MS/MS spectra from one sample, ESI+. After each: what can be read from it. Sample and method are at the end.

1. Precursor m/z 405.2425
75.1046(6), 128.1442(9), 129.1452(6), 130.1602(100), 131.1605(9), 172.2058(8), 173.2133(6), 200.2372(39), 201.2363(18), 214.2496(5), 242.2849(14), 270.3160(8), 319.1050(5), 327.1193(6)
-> Fragments with one fitting formula: 172.2058 C11H26N+, 130.1602 C8H20N+, 128.1442 C8H18N+. Elutes at 631 s.

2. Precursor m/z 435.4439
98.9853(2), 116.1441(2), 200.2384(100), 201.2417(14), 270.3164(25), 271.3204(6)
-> Formula candidates: C27H55N4+ (score 0.09, explains 69%). Elutes at 618 s.

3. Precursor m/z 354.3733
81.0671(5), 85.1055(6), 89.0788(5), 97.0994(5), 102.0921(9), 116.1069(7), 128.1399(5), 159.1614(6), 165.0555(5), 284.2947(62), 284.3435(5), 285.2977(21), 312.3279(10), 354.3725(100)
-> C23H48NO+; most likely C23H47NO as [M+H]+. No structure assigned. Estimated probability 0.90. Elutes at 590 s.
Structure candidates for C23H47NO [M+H]+, most likely first: amylamine-C18:0, CCCCCCCCCCCCCCCCCC(=O)NCCCCC: 7%; N-(3-methylbutyl)octadecanamide, CCCCCCCCCCCCCCCCCC(=O)NCCC(C)C: 7%; N-undecyldodecanamide, CCCCCCCCCCCNC(=O)CCCCCCCCCCC: 3%; none of these: 83%
Assigned peaks: 97.0994: C7H13+; 102.0921: C5H12NO+; 116.1069: C6H14NO+; 284.2947: C18H38NO+ (C5H10 lost); 312.3279: C20H42NO+ (C3H6 lost); 354.3725: precursor

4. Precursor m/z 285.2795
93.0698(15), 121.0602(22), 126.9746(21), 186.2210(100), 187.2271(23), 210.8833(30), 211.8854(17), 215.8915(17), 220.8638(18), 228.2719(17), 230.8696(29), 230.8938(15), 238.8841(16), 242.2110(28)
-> No confident match or formula. Elutes at 561 s.

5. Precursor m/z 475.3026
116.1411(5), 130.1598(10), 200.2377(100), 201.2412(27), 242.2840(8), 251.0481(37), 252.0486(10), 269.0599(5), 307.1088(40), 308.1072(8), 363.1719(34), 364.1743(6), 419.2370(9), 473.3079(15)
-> Best ion formula, uncertain: C27H43N2O3S+. Estimated probability 0.51. Elutes at 583 s.
Assigned peaks: 130.1598: C8H20N+; 200.2377: C13H30N+; 242.2840: C16H36N+; 307.1088: C15H19N2O3S+; 363.1719: C19H27N2O3S+; 419.2370: C23H35N2O3S+ (C4H8 lost)

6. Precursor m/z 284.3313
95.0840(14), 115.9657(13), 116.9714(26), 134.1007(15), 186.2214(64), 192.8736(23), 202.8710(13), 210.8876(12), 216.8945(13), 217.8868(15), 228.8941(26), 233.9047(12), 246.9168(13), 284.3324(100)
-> Best ion formula, uncertain: C19H42N+. Some main peaks are unassigned, so the spectrum may be mixed. Elutes at 611 s.

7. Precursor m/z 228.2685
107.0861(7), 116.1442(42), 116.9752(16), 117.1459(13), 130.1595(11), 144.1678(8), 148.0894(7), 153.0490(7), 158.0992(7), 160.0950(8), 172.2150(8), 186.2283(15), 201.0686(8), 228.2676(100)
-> Best ion formula, uncertain: C15H34N+. Elutes at 628 s.

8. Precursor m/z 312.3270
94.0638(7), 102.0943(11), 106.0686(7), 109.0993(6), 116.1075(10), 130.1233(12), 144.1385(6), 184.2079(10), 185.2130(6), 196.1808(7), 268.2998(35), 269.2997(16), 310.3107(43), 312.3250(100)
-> Best ion formula, uncertain: C20H42NO+. Elutes at 554 s.

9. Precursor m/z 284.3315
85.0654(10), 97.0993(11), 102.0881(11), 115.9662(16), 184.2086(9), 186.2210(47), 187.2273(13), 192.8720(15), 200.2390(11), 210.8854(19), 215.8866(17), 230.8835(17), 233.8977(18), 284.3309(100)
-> Best ion formula, uncertain: C19H42N+. Elutes at 577 s.

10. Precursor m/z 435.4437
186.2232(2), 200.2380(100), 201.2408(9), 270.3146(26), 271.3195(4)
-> Formula candidates: C27H55N4+ (score 0.14, explains 51%). Elutes at 585 s.

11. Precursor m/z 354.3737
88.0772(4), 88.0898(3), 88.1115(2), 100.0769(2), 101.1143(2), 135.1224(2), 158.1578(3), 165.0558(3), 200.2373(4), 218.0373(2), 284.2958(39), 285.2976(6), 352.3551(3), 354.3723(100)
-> C23H48NO+; most likely C23H47NO as [M+H]+. No structure assigned. Estimated probability 0.82. Elutes at 594 s.
Structure candidates for C23H47NO [M+H]+, most likely first: amylamine-C18:0, CCCCCCCCCCCCCCCCCC(=O)NCCCCC: 10%; N-(3-methylbutyl)octadecanamide, CCCCCCCCCCCCCCCCCC(=O)NCCC(C)C: 9%; none of these: 81%
Assigned peaks: 88.0772: C4H10NO+; 88.1115: C5H14N+; 100.0769: C5H10NO+; 200.2373: C13H30N+; 284.2958: C18H38NO+ (C5H10 lost); 354.3723: precursor

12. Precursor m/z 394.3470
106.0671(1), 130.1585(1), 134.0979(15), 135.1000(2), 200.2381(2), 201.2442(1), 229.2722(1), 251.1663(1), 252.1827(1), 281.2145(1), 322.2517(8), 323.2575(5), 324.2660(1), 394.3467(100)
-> Tentatively DODPA, CC(C)(C)CC(C)(C)c1ccc(Nc2ccc(C(C)(C)CC(C)(C)C)cc2)cc1 (C28H43N, [M+H]+). Estimated probability 0.68. Elutes at 607 s.
Structure candidates for C28H43N [M+H]+, most likely first: DODPA, CC(C)(C)CC(C)(C)c1ccc(Nc2ccc(C(C)(C)CC(C)(C)C)cc2)cc1: 68%; CCCCCC(C)(C)c1ccc(Nc2ccc(C(C)(C)CCCCC)cc2)cc1: 12%; CCC(C)(C)C(C)(C)c1ccc(Nc2ccc(C(C)(C)C(C)(C)CC)cc2)cc1: 4%; none of these: 16%
Assigned peaks: 106.0671: C7H8N+; 130.1585: C8H20N+; 134.0979: C9H12N+; 200.2381: C13H30N+; 322.2517: C23H32N+ (C5H12 lost); 324.2660: C23H34N+ (C5H10 lost); 394.3467: precursor

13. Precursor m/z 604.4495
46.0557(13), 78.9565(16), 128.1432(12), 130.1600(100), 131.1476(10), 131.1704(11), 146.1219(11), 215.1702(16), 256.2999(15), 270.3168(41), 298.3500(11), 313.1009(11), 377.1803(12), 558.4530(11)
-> Fragments with one fitting formula: 130.1600 C8H20N+, 128.1432 C8H18N+. Elutes at 593 s.

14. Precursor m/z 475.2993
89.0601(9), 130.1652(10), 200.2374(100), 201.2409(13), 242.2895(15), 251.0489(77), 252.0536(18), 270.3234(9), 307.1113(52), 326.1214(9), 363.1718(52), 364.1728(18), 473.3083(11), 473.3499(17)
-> Fragments with one fitting formula: 89.0601 C4H9O2+. Elutes at 553 s.

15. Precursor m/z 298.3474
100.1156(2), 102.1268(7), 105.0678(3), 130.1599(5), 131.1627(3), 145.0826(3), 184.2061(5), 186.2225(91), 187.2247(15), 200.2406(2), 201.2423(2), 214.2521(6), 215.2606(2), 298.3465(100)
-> Ion formula C20H44N+; adduct and structure open. A better scan would help confirm this. Estimated probability 0.95. Elutes at 605 s.
Assigned peaks: 102.1268: C6H16N+; 130.1599: C8H20N+; 184.2061: C12H26N+; 186.2225: C12H28N+; 214.2521: C14H32N+ (C6H12 lost); 298.3465: precursor

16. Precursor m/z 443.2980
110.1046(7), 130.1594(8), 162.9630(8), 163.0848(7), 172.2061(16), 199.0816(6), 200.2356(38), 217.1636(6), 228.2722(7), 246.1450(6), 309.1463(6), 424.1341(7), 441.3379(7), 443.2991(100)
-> Fragments with one fitting formula: 172.2061 C11H26N+, 130.1594 C8H20N+. Elutes at 614 s.

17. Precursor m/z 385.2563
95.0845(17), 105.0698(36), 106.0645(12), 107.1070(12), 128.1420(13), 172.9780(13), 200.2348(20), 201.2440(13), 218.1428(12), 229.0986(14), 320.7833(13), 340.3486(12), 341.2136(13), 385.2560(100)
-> Fragments with one fitting formula: 128.1420 C8H18N+. Elutes at 582 s.

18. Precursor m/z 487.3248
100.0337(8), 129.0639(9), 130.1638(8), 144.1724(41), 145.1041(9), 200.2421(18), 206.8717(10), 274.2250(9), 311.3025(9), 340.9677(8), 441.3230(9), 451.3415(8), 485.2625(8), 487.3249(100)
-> Neutral losses: CH2O2 to 441.3230. Elutes at 597 s.

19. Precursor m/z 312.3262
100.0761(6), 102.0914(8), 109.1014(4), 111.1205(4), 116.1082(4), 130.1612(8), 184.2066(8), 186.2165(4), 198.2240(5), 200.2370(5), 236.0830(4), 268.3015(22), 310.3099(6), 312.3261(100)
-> Best ion formula, uncertain: C20H42NO+. Elutes at 581 s.

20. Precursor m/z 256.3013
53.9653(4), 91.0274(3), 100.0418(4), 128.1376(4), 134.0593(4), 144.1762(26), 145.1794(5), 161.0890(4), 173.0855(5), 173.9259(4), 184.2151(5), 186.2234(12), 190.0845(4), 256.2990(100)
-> Best ion formula, uncertain: C17H38N+. Elutes at 559 s.

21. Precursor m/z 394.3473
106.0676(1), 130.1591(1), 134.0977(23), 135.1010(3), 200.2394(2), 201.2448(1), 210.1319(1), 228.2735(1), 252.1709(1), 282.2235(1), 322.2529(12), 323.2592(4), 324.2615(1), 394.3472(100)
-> Tentatively DODPA, CC(C)(C)CC(C)(C)c1ccc(Nc2ccc(C(C)(C)CC(C)(C)C)cc2)cc1 (C28H43N, [M+H]+). Estimated probability 0.70. Elutes at 608 s.
Structure candidates for C28H43N [M+H]+, most likely first: DODPA, CC(C)(C)CC(C)(C)c1ccc(Nc2ccc(C(C)(C)CC(C)(C)C)cc2)cc1: 70%; CCCCCC(C)(C)c1ccc(Nc2ccc(C(C)(C)CCCCC)cc2)cc1: 12%; CCC(C)(C)C(C)(C)c1ccc(Nc2ccc(C(C)(C)C(C)(C)CC)cc2)cc1: 4%; none of these: 14%
Assigned peaks: 134.0977: C9H12N+; 200.2394: C13H30N+; 322.2529: C23H32N+ (C5H12 lost); 394.3472: precursor

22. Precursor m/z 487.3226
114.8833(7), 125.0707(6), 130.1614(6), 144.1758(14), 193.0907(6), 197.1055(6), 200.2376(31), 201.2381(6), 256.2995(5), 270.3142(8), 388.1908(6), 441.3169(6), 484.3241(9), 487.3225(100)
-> Neutral losses: CH2O2 to 441.3169. Fragments with one fitting formula: 144.1758 C9H22N+. Elutes at 629 s.

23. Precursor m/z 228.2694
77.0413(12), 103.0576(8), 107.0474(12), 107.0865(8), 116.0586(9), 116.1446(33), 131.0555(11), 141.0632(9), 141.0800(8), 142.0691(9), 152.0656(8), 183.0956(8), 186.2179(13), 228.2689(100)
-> Best ion formula, uncertain: C15H34N+. Elutes at 566 s.

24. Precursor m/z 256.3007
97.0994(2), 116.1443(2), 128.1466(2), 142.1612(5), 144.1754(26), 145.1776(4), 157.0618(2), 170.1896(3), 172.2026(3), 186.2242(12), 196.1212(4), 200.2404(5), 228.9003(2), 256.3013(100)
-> Best ion formula, uncertain: C17H38N+. Elutes at 589 s.

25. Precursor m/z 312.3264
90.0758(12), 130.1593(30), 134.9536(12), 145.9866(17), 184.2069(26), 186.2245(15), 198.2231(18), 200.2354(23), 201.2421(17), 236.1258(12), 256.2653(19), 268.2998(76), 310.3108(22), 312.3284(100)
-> Best ion formula, uncertain: C20H42NO+. Elutes at 572 s.

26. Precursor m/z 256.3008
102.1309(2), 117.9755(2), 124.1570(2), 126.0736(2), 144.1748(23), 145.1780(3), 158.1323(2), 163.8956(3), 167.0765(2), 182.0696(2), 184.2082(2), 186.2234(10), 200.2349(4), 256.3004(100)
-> Best ion formula, uncertain: C17H38N+. Estimated probability 0.79. Elutes at 621 s.
Assigned peaks: 144.1748: C9H22N+; 184.2082: C12H26N+ (C5H12 lost); 186.2234: C12H28N+ (C5H10 lost); 256.3004: precursor

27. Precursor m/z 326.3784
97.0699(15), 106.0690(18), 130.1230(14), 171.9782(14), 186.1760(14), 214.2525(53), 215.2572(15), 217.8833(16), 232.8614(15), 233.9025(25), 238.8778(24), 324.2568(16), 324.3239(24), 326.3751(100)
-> Best ion formula, uncertain: C22H48N+. A better scan would help confirm this. Some main peaks are unassigned, so the spectrum may be mixed. Elutes at 585 s.

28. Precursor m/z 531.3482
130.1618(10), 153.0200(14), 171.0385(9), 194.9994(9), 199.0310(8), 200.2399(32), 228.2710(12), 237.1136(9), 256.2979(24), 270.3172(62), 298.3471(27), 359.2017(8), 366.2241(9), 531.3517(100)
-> Fragments with one fitting formula: 171.0385 C6H7N2O4+. Elutes at 619 s.

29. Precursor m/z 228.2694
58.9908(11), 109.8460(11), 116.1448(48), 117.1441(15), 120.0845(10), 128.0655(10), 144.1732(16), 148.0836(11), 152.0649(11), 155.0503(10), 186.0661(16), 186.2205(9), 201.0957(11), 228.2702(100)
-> Best ion formula, uncertain: C15H34N+. Elutes at 597 s.

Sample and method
Source given for the study: environmental samples
MS platform: maXis
Preparation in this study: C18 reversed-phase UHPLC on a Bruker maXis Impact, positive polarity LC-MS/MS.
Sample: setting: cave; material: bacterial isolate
Project: Cave Bacteria Metabolic Profiling
Repository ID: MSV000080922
